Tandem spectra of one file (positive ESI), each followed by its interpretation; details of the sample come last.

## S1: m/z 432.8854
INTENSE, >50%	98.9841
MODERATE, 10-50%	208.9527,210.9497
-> Likely inorganic or metal-containing ion. It comes off at 75.7 min.

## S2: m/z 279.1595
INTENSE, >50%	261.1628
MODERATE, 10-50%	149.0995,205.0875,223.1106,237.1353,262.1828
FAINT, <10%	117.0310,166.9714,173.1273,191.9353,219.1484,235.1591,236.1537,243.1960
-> The ion is C16H23O4+. A better scan would help confirm this. It comes off at 75.9 min.

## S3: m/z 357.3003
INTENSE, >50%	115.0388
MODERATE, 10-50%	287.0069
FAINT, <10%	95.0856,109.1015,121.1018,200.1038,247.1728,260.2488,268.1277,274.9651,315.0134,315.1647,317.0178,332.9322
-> Likely formula C21H40O4 ([M+H]+, ion C21H41O4+). Likely class: Fatty Acyls. It comes off at 75.9 min.
Peak assignments: 95.0856 C7H11+; 109.1015 C8H13+; 115.0388 C5H7O3+; 121.1018 C9H13+
Structure candidates for C21H40O4 [M+H]+, most likely first: 5-hexadecoxy-5-oxopentanoic acid, CCCCCCCCCCCCCCCCOC(=O)CCCC(=O)O, p=0.06; bis(2-ethylhexyl) pentanedioate, CCCCC(CC)COC(=O)CCCC(=O)OCC(CC)CCCC, p=0.06; none of these, p=0.88

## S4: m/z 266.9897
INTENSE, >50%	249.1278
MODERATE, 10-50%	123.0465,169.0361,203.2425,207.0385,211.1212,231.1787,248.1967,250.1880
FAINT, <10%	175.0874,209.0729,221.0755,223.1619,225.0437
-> Likely inorganic or metal-containing ion. A better scan would help confirm this. It comes off at 76.1 min.

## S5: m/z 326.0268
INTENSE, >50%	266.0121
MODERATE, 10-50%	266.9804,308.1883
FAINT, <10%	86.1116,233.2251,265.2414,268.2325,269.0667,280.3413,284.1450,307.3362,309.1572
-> Likely inorganic or metal-containing ion. A better scan would help confirm this. It comes off at 76.1 min.

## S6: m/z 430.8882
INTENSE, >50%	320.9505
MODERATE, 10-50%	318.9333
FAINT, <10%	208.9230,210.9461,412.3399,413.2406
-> Likely inorganic or metal-containing ion. It comes off at 76.3 min.

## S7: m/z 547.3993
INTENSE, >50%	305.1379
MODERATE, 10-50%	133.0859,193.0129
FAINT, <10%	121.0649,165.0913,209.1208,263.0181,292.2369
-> Likely formula C33H54O6 ([M+H]+, ion C33H55O6+). Likely class: Benzene and substituted derivatives. It comes off at 76.4 min.
Peak assignments: 193.0129 C9H5O5+; 305.1379 C17H21O5+
Structure candidates for C33H54O6 [M+H]+, most likely first: Tris(2-ethylhexyl)trimellitate, CCCCC(CC)COC(=O)c1ccc(C(=O)OCC(CC)CCCC)c(C(=O)OCC(CC)CCCC)c1, p=0.25; trioctyl benzene-1,2,4-tricarboxylate, CCCCCCCCOC(=O)c1ccc(C(=O)OCCCCCCCC)c(C(=O)OCCCCCCCC)c1, p=0.19; tris(6-methylheptyl) benzene-1,2,4-tricarboxylate, CC(C)CCCCCOC(=O)c1ccc(C(=O)OCCCCCC(C)C)c(C(=O)OCCCCCC(C)C)c1, p=0.05; none of these, p=0.51

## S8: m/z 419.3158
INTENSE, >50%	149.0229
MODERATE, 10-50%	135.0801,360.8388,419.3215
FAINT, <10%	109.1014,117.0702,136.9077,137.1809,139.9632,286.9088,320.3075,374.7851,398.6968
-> Likely formula C26H42O4 ([M+H]+, ion C26H43O4+). Likely class: Benzene and substituted derivatives. It comes off at 76.7 min.
Peak assignments: 109.1014 C8H13+; 117.0702 C9H9+; 135.0801 C9H11O+; 149.0229 C8H5O3+
Structure candidates for C26H42O4 [M+H]+, most likely first: Diisononyl phthalate, CC(C)CCCCCCOC(=O)c1ccccc1C(=O)OCCCCCCC(C)C, p=0.30; Dinonyl phthalate, CCCCCCCCCOC(=O)c1ccccc1C(=O)OCCCCCCCCC, p=0.03; Octyl decyl phthalate, CCCCCCCCCCOC(=O)c1ccccc1C(=O)OCCCCCCCC, p=0.03; none of these, p=0.64

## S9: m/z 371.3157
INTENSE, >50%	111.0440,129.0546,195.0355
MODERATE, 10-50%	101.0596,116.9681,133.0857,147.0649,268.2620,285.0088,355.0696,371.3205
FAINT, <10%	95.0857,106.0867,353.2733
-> Tentatively Di(2-ethylhexyl) adipate, CCCCC(CC)COC(=O)CCCCC(=O)OCC(CC)CCCC or a related isomer (C22H42O4, [M+H]+). Likely class: Fatty Acyls. It comes off at 76.7 min.
Peak assignments: 95.0857 C7H11+; 101.0596 C5H9O2+; 111.0440 C6H7O2+; 129.0546 C6H9O3+; 147.0649 C6H11O4+
Structure candidates for C22H42O4 [M+H]+, most likely first: Di(2-ethylhexyl) adipate, CCCCC(CC)COC(=O)CCCCC(=O)OCC(CC)CCCC, p=0.38; Dioctyl adipate, CCCCCCCCOC(=O)CCCCC(=O)OCCCCCCCC, p=0.05; none of these, p=0.57

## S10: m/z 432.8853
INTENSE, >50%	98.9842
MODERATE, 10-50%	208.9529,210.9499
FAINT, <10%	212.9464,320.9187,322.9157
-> Likely inorganic or metal-containing ion. It comes off at 76.8 min.

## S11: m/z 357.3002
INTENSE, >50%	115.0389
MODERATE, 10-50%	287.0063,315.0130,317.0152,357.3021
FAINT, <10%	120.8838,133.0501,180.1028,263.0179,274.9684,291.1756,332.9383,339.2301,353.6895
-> Likely formula C21H40O4 ([M+H]+, ion C21H41O4+). Likely class: Fatty Acyls. It comes off at 76.9 min.
Peak assignments: 115.0389 C5H7O3+; 133.0501 C5H9O4+; 357.3021 precursor
Structure candidates for C21H40O4 [M+H]+, most likely first: 5-hexadecoxy-5-oxopentanoic acid, CCCCCCCCCCCCCCCCOC(=O)CCCC(=O)O, p=0.13; bis(2-ethylhexyl) pentanedioate, CCCCC(CC)COC(=O)CCCC(=O)OCC(CC)CCCC, p=0.07; none of these, p=0.80

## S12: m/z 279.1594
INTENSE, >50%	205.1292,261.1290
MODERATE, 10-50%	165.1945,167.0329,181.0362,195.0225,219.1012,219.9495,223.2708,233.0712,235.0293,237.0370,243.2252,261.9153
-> The ion is C16H23O4+. A better scan would help confirm this. It comes off at 77.0 min.

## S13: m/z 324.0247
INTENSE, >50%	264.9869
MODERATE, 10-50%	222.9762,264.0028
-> Precursor loses C2H4O2 to 264.0028. Candidate ion formulas, none certain: C11H12NNaO7P+ 0.10. It comes off at 77.0 min.

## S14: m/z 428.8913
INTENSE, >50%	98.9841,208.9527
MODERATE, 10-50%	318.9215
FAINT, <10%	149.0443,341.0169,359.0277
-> Likely Tris(1,3-dichloro-2-propyl) phosphate, O=P(OC(CCl)CCl)(OC(CCl)CCl)OC(CCl)CCl or a close isomer (C9H15Cl6O4P, [M+H]+). Likely class: Organic phosphoric acids and derivatives. It comes off at 77.0 min.
Peak assignments: 208.9527 C3H8Cl2O4P+
Structure candidates for C9H15Cl6O4P [M+H]+, most likely first: Tris(1,3-dichloro-2-propyl) phosphate, O=P(OC(CCl)CCl)(OC(CCl)CCl)OC(CCl)CCl, p=0.40; none of these, p=0.60

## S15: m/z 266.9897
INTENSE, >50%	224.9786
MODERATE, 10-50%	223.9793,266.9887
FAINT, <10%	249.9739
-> Likely inorganic or metal-containing ion. It comes off at 77.2 min.

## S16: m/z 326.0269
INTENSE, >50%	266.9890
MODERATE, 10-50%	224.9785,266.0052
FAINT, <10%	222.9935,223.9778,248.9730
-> Likely inorganic or metal-containing ion. A better scan would help confirm this. It comes off at 77.2 min.

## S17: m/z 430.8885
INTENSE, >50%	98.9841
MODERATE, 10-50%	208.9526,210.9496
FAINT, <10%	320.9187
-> Likely inorganic or metal-containing ion. It comes off at 77.4 min.

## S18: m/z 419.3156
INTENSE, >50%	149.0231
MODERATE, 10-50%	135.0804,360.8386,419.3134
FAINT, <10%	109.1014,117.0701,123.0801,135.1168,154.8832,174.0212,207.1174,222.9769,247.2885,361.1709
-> Likely formula C26H42O4 ([M+H]+, ion C26H43O4+). It comes off at 77.8 min.
Peak assignments: 109.1014 C8H13+; 117.0701 C9H9+; 123.0801 C8H11O+; 135.0804 C9H11O+; 149.0231 C8H5O3+; 419.3134 precursor
Structure candidates for C26H42O4 [M+H]+, most likely first: Diisononyl phthalate, CC(C)CCCCCCOC(=O)c1ccccc1C(=O)OCCCCCCC(C)C, p=0.30; Octyl decyl phthalate, CCCCCCCCCCOC(=O)c1ccccc1C(=O)OCCCCCCCC, p=0.04; none of these, p=0.66

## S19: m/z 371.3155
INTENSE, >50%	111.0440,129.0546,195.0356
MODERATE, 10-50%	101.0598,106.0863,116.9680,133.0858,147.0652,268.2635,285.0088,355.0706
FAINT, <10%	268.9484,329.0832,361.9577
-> [M+H]+ of C22H42O4; best candidate, uncertain: Di(2-ethylhexyl) adipate, CCCCC(CC)COC(=O)CCCCC(=O)OCC(CC)CCCC. Likely class: Fatty Acyls. It comes off at 77.8 min.
Peak assignments: 101.0598 C5H9O2+; 111.0440 C6H7O2+; 129.0546 C6H9O3+; 147.0652 C6H11O4+
Structure candidates for C22H42O4 [M+H]+, most likely first: Di(2-ethylhexyl) adipate, CCCCC(CC)COC(=O)CCCCC(=O)OCC(CC)CCCC, p=0.65; Dioctyl adipate, CCCCCCCCOC(=O)CCCCC(=O)OCCCCCCCC, p=0.08; 6-hexadecoxy-6-oxohexanoic acid, CCCCCCCCCCCCCCCCOC(=O)CCCCC(=O)O, p=0.03; none of these, p=0.24

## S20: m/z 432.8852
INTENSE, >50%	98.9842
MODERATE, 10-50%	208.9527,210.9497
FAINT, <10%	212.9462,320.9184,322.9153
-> Likely inorganic or metal-containing ion. It comes off at 77.9 min.

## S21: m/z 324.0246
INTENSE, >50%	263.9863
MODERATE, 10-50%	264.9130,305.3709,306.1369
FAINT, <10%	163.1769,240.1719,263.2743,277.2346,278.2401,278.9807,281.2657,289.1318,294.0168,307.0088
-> Likely inorganic or metal-containing ion. A better scan would help confirm this. It comes off at 78.0 min.

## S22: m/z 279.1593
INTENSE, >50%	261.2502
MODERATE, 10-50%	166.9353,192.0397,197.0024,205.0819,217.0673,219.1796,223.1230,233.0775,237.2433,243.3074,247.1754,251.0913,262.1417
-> The ion is C16H23O4+. A better scan would help confirm this. Much of the strong signal is not assigned to this ion. It comes off at 78.1 min.

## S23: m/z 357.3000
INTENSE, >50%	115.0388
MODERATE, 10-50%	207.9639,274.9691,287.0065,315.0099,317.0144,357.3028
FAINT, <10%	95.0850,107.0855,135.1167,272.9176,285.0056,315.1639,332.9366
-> Likely formula C21H40O4 ([M+H]+, ion C21H41O4+). Likely class: Fatty Acyls. It comes off at 78.1 min.
Peak assignments: 95.0850 C7H11+; 107.0855 C8H11+; 115.0388 C5H7O3+; 135.1167 C10H15+; 357.3028 precursor
Structure candidates for C21H40O4 [M+H]+, most likely first: 5-hexadecoxy-5-oxopentanoic acid, CCCCCCCCCCCCCCCCOC(=O)CCCC(=O)O, p=0.13; bis(2-ethylhexyl) pentanedioate, CCCCC(CC)COC(=O)CCCC(=O)OCC(CC)CCCC, p=0.07; none of these, p=0.80

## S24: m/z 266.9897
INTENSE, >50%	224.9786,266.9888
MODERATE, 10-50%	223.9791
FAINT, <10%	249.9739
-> Likely inorganic or metal-containing ion. It comes off at 78.2 min.

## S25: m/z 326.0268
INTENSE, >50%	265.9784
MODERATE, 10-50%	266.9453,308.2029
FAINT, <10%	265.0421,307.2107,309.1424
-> Likely inorganic or metal-containing ion. It comes off at 78.3 min.

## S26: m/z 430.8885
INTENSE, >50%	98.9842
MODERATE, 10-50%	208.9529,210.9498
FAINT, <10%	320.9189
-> Likely inorganic or metal-containing ion. It comes off at 78.4 min.

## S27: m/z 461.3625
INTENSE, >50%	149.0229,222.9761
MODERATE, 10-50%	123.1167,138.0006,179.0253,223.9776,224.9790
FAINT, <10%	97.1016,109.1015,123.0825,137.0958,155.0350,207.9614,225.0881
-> Ion formula probably C29H49O4+. A better scan would help confirm this. Much of the strong signal is not assigned to this ion. It comes off at 78.6 min.

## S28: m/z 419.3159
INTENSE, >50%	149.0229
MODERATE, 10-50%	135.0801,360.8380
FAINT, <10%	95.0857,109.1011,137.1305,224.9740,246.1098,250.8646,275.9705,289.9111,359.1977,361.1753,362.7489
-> Likely formula C26H42O4 ([M+H]+, ion C26H43O4+). It comes off at 78.8 min.
Peak assignments: 95.0857 C7H11+; 109.1011 C8H13+; 135.0801 C9H11O+; 149.0229 C8H5O3+
Structure candidates for C26H42O4 [M+H]+, most likely first: Diisononyl phthalate, CC(C)CCCCCCOC(=O)c1ccccc1C(=O)OCCCCCCC(C)C, p=0.30; Octyl decyl phthalate, CCCCCCCCCCOC(=O)c1ccccc1C(=O)OCCCCCCCC, p=0.04; none of these, p=0.66

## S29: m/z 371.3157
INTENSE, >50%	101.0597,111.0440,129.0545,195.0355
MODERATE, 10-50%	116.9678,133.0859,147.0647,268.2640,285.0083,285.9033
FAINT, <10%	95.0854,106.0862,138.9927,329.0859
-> Tentatively Di(2-ethylhexyl) adipate, CCCCC(CC)COC(=O)CCCCC(=O)OCC(CC)CCCC or a related isomer (C22H42O4, [M+H]+). Likely class: Fatty Acyls. It comes off at 78.8 min.
Peak assignments: 95.0854 C7H11+; 101.0597 C5H9O2+; 111.0440 C6H7O2+; 129.0545 C6H9O3+; 147.0647 C6H11O4+
Structure candidates for C22H42O4 [M+H]+, most likely first: Di(2-ethylhexyl) adipate, CCCCC(CC)COC(=O)CCCCC(=O)OCC(CC)CCCC, p=0.38; Dioctyl adipate, CCCCCCCCOC(=O)CCCCC(=O)OCCCCCCCC, p=0.05; none of these, p=0.57

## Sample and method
Sample origin: Homo sapiens
Acquired on: LTQ Orbitrap Velos
Preparation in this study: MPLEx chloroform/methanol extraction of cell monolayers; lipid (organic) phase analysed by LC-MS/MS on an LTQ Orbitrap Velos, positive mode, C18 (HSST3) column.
Treatment: pandemic H1N1 influenza virus (Cal04)
Material: cultured lung cells, lipid extract
Extract: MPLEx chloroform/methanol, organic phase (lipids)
Strain: Calu-3
Method: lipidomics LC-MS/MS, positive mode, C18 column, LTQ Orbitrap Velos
Time: 36 h
Data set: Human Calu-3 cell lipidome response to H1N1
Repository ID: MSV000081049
